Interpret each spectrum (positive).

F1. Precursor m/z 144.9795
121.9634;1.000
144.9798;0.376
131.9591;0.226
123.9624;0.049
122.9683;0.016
Likely inorganic or metal-containing ion. A better scan would help confirm this. Eluted at 776 s.

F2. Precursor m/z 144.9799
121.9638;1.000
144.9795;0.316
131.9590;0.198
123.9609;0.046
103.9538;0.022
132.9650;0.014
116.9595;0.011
Likely inorganic or metal-containing ion. A better scan would help confirm this. Eluted at 777 s.

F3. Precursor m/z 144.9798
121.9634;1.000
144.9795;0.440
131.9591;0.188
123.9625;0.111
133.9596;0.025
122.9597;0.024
Likely inorganic or metal-containing ion. A better scan would help confirm this. Eluted at 777 s.

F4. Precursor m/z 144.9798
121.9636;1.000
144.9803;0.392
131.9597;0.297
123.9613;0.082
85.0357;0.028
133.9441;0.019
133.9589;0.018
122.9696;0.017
Likely inorganic or metal-containing ion. A better scan would help confirm this. Eluted at 778 s.

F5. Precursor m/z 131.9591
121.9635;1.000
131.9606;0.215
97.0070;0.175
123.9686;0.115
Likely inorganic or metal-containing ion. Eluted at 780 s.

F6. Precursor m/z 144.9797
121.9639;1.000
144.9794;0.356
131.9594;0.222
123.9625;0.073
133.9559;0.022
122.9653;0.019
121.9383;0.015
Likely inorganic or metal-containing ion. A better scan would help confirm this. Eluted at 781 s.

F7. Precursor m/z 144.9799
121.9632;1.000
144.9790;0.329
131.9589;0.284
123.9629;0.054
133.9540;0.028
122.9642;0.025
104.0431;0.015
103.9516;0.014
Likely inorganic or metal-containing ion. A better scan would help confirm this. Eluted at 781 s.

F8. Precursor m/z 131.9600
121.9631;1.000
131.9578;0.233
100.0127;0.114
Likely inorganic or metal-containing ion. A better scan would help confirm this. Eluted at 782 s.

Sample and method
Source: Citrus sinensis
Acquired on: maXis 4G
Preparation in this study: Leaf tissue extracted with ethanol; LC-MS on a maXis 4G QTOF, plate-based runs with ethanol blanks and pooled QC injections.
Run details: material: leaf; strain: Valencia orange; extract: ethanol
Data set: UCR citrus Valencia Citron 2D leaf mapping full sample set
